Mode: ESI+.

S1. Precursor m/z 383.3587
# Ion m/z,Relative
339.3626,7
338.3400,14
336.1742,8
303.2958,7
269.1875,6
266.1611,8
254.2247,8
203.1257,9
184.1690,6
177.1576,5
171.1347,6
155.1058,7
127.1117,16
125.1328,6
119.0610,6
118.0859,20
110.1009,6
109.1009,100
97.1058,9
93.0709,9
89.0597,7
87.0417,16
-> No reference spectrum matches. No formula scored well. Small ions: 127.1117 C8H15O+, 125.1328 C9H17+, 118.0859 C5H12NO2+, 109.1009 C8H13+, 89.0597 C4H9O2+. It comes off at 7.9 min.

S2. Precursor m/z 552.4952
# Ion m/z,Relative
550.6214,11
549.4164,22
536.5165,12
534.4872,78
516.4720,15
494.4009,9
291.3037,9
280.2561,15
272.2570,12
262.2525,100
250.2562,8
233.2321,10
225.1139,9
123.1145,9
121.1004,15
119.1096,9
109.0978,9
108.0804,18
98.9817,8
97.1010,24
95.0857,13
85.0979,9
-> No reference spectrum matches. No formula scored well. Neutral losses: 2 H2O to 516.4720. Small ions: 121.1004 C9H13+, 108.0804 C7H10N+, 97.1010 C7H13+, 95.0857 C7H11+. It comes off at 9.2 min.

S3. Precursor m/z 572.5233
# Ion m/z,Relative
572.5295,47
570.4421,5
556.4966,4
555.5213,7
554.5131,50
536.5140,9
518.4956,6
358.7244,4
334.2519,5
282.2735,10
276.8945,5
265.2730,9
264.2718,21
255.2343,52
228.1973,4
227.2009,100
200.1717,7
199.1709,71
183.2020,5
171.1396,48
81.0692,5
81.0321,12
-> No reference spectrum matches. No formula scored well. Neutral losses: H2O to 554.5131. Small ions: 81.0692 C6H9+. It comes off at 8.7 min.

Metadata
Organism: Homo sapiens
Mass spectrometer: maXis
Study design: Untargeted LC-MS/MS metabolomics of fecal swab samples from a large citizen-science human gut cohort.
Material: feces
Extract: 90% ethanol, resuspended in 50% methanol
Clinical group: healthy
Study: AmericanGut3K dataset
Tags: Fecal
MassIVE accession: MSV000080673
